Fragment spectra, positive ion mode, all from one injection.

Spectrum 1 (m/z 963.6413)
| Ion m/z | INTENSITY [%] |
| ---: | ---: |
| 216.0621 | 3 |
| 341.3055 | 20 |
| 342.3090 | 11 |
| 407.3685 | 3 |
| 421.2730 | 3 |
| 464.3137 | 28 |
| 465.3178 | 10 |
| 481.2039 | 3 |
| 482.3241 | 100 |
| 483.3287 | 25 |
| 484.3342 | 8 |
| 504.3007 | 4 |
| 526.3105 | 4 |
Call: Best ion formula, uncertain: C46H97N2O14P2+. Likely class: Glycerophospholipids. Confidence 0.80. RT = 445 s.
Peak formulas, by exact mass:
- 341.3055: C21H41O3+

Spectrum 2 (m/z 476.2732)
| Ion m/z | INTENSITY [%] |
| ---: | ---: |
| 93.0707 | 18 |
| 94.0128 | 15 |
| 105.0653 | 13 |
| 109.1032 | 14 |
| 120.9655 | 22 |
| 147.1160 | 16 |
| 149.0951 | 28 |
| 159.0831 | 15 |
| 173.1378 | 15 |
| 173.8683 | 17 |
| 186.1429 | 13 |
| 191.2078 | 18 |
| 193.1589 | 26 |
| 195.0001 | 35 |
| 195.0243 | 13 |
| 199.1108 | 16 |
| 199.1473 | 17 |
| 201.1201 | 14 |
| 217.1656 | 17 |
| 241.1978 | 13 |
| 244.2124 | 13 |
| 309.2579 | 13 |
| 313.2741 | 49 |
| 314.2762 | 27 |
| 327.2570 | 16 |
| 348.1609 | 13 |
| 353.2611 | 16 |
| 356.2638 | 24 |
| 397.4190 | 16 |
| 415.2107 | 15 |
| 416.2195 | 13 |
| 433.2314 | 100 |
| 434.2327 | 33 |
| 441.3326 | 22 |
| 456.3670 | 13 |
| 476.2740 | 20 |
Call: Probably LPE 16:0, C21H44NO7P, as [M+Na]+. RT = 405 s

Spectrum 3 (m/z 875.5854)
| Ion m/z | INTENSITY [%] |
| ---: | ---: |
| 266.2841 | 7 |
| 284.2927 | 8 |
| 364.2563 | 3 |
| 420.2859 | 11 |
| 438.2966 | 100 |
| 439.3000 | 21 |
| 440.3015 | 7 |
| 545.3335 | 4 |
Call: Best ion formula, uncertain: C42H89N2O12P2+. This ion alone may not settle the call. Confidence 0.83. RT = 417 s.
Peak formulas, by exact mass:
- 266.2841: C18H36N+
- 420.2859: C21H43NO5P+
- 438.2966: C21H45NO6P+

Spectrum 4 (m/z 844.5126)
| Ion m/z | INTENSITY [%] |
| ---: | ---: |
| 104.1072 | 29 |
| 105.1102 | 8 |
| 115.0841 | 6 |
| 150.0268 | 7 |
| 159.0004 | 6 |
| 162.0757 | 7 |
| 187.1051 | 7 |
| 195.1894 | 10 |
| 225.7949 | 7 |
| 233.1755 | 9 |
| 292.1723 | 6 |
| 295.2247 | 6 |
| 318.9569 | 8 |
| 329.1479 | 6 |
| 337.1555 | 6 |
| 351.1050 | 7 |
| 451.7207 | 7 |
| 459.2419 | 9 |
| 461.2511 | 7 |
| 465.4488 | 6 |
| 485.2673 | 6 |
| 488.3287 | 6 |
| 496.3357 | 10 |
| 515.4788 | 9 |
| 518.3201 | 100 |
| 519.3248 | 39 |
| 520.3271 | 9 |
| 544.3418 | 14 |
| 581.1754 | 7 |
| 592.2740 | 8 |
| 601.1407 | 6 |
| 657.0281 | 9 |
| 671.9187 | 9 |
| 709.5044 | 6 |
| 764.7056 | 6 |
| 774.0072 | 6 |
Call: Small ions: 104.1072 C5H14NO+. Possible markers: 104.1072 (choline). No formula scored well. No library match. RT = 412 s

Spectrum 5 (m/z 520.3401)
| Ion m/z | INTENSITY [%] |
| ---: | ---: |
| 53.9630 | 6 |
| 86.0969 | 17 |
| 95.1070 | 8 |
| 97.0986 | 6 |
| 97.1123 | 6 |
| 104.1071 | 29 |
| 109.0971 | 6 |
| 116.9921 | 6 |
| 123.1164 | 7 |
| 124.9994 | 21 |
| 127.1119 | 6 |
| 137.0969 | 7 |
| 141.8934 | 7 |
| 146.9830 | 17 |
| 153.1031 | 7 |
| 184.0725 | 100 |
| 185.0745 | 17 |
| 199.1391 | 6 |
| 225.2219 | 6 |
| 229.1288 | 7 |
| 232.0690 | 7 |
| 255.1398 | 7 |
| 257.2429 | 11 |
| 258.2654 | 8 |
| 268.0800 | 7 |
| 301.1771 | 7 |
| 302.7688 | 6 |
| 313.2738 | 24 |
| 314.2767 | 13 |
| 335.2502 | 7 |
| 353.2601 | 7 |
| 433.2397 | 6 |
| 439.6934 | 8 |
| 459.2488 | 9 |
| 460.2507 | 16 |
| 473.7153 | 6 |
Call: C26H51NO7P+; most likely C26H50NO7P as [M+H]+. No structure assigned. Likely class: Glycerophospholipids. Confidence 0.71. RT = 401 s.
Peak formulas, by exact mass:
- 86.0969: C5H12N+
- 104.1071: C5H14NO+
- 123.1164: C9H15+
- 124.9994: C2H6O4P+
- 127.1119: C8H15O+
- 137.0969: C9H13O+
- 184.0725: C5H15NO4P+
- 225.2219: C15H29O+
- 301.1771: C12H30O6P+
- 313.2738: C19H37O3+

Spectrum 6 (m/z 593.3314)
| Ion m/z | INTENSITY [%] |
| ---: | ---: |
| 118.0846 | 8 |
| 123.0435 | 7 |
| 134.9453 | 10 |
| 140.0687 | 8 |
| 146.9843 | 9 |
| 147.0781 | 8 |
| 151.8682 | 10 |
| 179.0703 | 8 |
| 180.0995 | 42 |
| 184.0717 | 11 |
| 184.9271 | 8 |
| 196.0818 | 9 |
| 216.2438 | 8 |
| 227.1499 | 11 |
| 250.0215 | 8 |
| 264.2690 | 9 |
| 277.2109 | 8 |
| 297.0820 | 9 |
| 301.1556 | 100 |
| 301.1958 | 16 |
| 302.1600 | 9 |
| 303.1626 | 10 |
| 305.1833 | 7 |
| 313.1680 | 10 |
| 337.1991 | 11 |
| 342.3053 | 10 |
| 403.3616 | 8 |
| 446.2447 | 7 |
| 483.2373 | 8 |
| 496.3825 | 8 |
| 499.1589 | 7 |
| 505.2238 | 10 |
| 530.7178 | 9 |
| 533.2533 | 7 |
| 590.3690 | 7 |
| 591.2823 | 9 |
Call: Best ion formula, uncertain: C33H45N4O6+. Likely class: Tetrapyrroles and derivatives. Confidence 0.86. RT = 442 s.
Possible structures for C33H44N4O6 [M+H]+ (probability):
- Urobilinogen, CCC1=C(C)C(Cc2[nH]c(Cc3[nH]c(CC4NC(=O)C(C)=C4CC)c(C)c3CCC(=O)O)c(CCC(=O)O)c2C)NC1=O (0.25)
- CCC1=C(C)C(Cc2[nH]c(Cc3[nH]c(C=C4NC(=O)C(C)C4CC)c(C)c3CCC(O)O)c(CCC(=O)O)c2C)=NC1=O (0.07)
- C=CC1=C(C)C(Cc2[nH]c(Cc3[nH]c(C=C4NC(=O)C(C)C4CC)c(C)c3CCC(O)O)c(CCC(=O)O)c2C)NC1=O (0.03)
- CCC1=C(C)C(Cc2[nH]c(Cc3[nH]c(C=C4NC(O)C(C)C4CC)c(C)c3CCC(=O)O)c(CCC(=O)O)c2C)=NC1=O (0.03)
- other (0.62)
Peak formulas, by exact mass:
- 123.0435: C7H7O2+
- 179.0703: C10H11O3+
- 184.0717: C7H10N3O3+
- 196.0818: C6H14NO6+
- 216.2438: C12H30N3+
- 227.1499: C10H19N4O2+
- 264.2690: C18H34N+
- 277.2109: C13H29N2O4+
- 297.0820: C11H13N4O6+
- 301.1556: C17H21N2O3+
- 301.1958: C23H25+
- 446.2447: C27H32N3O3+ loss of C6H13NO3
- 505.2238: C28H31N3O6+•

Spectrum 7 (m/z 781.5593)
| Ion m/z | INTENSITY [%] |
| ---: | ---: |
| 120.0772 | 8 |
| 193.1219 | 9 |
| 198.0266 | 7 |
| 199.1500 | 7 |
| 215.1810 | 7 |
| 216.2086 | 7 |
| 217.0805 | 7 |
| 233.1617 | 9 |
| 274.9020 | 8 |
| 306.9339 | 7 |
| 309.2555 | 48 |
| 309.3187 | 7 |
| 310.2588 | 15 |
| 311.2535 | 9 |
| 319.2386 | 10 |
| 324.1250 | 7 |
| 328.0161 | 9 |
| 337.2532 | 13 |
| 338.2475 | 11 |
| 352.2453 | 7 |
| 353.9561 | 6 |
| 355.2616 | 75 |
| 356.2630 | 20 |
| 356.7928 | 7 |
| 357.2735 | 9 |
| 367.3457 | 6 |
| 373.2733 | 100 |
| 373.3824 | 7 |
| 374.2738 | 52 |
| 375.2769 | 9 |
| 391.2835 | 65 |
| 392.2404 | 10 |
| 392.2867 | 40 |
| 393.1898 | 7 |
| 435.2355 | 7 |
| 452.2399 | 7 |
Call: The ion is C48H77O8+. This scan alone may not settle the call. Confidence 0.97. RT = 363 s.
Peak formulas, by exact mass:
- 193.1219: C12H17O2+
- 337.2532: C24H33O+
- 355.2616: C24H35O2+
- 373.2733: C24H37O3+
- 373.3824: C27H49+
- 391.2835: C24H39O4+
- 393.1898: C21H29O7+
- 435.2355: C24H35O7+

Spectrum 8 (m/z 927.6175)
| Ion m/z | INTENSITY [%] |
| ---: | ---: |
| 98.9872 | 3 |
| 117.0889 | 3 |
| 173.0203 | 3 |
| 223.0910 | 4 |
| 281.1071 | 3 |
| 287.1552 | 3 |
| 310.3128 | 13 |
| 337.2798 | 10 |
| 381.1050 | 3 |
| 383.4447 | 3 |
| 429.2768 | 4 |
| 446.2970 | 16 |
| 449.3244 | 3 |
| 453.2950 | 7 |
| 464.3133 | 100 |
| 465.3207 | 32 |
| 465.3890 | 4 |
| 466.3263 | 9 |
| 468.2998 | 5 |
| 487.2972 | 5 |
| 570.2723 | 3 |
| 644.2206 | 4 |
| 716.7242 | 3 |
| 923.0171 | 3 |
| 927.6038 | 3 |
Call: Best ion formula, uncertain: C46H93N2O12P2+. This ion alone may not settle the call. Confidence 0.87. RT = 425 s.
Peak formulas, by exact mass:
- 465.3207: C27H45O6+

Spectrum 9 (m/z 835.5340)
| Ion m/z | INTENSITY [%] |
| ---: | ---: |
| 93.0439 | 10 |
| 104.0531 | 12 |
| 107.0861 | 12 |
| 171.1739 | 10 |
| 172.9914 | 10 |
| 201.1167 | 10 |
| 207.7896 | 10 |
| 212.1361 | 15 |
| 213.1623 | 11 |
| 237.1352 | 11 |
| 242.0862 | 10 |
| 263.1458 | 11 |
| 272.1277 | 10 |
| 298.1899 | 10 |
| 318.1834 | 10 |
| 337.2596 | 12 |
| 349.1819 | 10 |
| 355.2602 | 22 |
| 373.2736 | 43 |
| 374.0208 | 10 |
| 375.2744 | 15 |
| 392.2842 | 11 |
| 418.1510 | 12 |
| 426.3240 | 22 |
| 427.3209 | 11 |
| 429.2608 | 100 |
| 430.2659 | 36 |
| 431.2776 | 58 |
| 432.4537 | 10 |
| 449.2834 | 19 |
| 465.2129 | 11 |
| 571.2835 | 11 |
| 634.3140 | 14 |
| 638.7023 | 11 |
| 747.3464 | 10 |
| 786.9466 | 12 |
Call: The ion is C48H76NaO10+. This scan alone may not settle the call. Confidence 0.93. RT = 333 s.
Peak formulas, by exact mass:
- 107.0861: C8H11+
- 171.1739: C11H23O+
- 298.1899: C18H27NaO2+•
- 318.1834: C19H26O4+•
- 337.2596: C17H37O6+
- 355.2602: C22H36NaO2+
- 375.2744: C20H39O6+
- 429.2608: C24H38NaO5+
- 465.2129: C24H33O9+

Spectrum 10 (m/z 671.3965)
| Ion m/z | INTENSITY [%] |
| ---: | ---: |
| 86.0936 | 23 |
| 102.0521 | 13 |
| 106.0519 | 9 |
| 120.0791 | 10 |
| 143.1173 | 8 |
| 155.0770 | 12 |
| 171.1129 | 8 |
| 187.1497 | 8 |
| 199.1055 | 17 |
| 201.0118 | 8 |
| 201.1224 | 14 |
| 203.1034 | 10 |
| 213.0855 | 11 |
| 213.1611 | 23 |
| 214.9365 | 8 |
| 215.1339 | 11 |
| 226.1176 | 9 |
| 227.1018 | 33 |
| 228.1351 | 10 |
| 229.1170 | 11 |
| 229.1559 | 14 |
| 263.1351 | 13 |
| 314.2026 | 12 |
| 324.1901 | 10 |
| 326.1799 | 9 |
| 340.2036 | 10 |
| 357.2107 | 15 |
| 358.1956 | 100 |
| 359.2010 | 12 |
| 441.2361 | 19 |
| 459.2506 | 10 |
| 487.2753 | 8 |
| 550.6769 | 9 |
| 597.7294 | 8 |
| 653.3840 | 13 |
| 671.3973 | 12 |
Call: Precursor loses H2O to 653.3840. No formula scored well. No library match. RT = 231 s

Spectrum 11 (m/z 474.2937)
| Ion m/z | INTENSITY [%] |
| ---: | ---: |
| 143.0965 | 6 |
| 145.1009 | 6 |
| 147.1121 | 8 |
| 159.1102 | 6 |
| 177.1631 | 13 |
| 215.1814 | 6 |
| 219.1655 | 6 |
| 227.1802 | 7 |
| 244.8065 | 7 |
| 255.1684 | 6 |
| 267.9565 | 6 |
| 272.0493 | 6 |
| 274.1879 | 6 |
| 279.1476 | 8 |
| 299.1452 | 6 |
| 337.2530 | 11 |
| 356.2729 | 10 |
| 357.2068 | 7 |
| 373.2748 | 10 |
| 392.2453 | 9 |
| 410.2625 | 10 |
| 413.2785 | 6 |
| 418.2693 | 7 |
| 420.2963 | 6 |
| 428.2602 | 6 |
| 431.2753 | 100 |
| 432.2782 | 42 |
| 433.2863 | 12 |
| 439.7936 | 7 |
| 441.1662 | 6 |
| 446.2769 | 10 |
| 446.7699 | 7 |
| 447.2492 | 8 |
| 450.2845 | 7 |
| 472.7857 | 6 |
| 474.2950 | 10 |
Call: Small ions: 147.1121 C6H15N2O2+, 145.1009 C11H13+. No formula scored well. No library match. RT = 318 s

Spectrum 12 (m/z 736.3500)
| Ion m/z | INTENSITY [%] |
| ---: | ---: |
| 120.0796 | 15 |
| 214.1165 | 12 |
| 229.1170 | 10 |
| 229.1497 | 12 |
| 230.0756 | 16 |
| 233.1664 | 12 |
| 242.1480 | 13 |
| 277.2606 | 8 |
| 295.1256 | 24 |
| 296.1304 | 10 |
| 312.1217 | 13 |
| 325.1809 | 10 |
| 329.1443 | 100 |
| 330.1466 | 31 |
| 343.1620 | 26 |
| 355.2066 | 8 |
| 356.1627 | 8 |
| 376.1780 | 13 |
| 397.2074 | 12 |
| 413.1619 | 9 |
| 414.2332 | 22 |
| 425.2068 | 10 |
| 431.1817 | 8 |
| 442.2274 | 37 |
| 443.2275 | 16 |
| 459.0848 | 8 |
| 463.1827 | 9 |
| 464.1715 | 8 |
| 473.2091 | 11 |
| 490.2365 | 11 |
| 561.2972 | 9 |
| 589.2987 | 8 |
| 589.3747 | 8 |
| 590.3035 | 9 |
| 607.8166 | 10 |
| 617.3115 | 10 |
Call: Best ion formula, uncertain: C33H50N7O12+. Confidence 0.59. RT = 223 s.
Peak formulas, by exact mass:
- 214.1165: C7H14N6O2+•
- 242.1480: C9H18N6O2+•
- 277.2606: C13H33N4O2+
- 295.1256: C9H19N4O7+
- 425.2068: C24H29N2O5+
- 431.1817: C22H27N2O7+
- 464.1715: C15H26N7O10+
- 473.2091: C16H33N4O12+
- 617.3115: C26H45N6O11+ loss of C7H5NO

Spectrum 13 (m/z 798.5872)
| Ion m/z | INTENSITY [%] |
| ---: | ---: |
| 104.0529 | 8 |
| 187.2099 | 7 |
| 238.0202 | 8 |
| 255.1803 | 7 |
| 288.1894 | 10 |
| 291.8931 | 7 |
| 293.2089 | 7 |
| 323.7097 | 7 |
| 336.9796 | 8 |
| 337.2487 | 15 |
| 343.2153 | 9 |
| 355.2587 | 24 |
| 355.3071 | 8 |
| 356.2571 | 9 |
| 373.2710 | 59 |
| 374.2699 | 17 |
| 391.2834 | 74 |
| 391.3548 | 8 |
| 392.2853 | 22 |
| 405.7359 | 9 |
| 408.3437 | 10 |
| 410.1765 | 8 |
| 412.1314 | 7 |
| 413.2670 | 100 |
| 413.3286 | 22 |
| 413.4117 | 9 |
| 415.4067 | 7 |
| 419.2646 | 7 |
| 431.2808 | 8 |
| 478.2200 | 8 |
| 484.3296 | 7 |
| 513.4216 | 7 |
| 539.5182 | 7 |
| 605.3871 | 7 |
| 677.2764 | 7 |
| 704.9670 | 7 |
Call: Best ion formula, uncertain: C48H80NO8+. This ion alone may not settle the call. Confidence 0.64. RT = 364 s.
Peak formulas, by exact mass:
- 356.2571: C23H34NO2+
- 374.2699: C23H36NO3+
- 391.2834: C24H39O4+
- 391.3548: C26H47O2+
- 413.2670: C26H37O4+
- 413.4117: C30H53+
- 419.2646: C21H39O8+
- 431.2808: C26H39O5+
- 484.3296: C26H46NO7+
- 539.5182: C38H67O+

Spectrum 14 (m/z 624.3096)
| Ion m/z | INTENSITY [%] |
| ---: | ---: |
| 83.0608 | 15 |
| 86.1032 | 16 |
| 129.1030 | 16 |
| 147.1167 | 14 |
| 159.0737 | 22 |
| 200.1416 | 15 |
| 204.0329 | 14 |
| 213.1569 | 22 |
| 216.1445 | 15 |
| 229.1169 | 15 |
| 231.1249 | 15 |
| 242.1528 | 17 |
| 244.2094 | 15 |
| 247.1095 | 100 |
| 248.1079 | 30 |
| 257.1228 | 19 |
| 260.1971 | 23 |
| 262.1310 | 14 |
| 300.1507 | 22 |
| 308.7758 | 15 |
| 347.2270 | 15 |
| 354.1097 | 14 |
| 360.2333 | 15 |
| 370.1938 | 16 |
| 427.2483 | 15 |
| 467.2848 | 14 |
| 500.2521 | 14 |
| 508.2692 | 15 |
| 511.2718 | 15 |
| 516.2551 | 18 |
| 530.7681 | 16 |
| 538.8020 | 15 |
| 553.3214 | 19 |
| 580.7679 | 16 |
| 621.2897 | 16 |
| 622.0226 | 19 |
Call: Small ions: 147.1167 C11H15+, 129.1030 C6H13N2O+, 83.0608 C4H7N2+. No formula scored well. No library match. RT = 282 s

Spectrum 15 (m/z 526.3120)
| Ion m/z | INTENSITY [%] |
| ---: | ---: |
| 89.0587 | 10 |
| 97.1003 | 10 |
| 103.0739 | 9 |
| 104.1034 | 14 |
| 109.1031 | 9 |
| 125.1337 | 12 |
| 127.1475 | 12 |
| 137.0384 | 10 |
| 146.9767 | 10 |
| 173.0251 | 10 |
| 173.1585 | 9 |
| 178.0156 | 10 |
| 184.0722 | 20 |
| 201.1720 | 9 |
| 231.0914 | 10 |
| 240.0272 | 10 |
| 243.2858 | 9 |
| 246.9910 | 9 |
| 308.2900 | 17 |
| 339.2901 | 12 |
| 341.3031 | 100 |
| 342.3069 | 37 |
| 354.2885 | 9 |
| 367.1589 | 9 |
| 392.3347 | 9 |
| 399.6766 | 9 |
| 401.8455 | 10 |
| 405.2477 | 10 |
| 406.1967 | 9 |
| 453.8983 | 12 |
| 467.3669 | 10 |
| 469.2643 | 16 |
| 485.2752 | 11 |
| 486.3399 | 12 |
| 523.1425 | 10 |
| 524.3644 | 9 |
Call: A weak lead: LPS 18:0, C24H48NO9P, [M+H]+. Confidence 0.58. RT = 432 s.
Peak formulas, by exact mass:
- 89.0587: C4H9O2+
- 97.1003: C7H13+
- 127.1475: C9H19+
- 184.0722: C5H15NO4P+
- 240.0272: C6H11NO7P+
- 339.2901: C21H39O3+ loss of C3H10NO6P
- 341.3031: C21H41O3+ loss of C3H8NO6P
- 392.3347: C21H46NO5+ loss of C3H3O4P

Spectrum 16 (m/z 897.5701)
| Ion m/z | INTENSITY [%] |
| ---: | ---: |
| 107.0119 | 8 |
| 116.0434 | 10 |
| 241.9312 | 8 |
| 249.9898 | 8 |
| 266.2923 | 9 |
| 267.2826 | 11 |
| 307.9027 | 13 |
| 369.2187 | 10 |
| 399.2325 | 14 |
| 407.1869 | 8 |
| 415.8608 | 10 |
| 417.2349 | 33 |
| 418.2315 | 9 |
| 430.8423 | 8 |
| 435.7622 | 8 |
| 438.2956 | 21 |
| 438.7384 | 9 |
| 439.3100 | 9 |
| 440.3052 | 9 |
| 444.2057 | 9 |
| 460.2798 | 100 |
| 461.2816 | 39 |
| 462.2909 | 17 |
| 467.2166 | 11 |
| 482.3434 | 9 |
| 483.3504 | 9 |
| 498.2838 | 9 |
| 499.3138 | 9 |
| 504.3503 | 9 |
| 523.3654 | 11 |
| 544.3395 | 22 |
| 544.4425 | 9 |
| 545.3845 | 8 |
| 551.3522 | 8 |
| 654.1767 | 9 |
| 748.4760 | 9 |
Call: Best ion formula, uncertain: C42H88N2NaO12P2+. This ion alone may not settle the call. Confidence 0.73. RT = 417 s.
Peak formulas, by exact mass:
- 498.2838: C22H45NO9P+
- 544.3395: C26H52NNaO7P+

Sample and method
Organism: Mus musculus
MS platform: maXis
Sample metadata: genotype: specific pathogen free; sex: female; method: extraction methanol-water (1:1); C18 positive ESI; extract: methanol-water (1:1); health: healthy
Title: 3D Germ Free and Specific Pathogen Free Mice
Keywords: mouse
Accession: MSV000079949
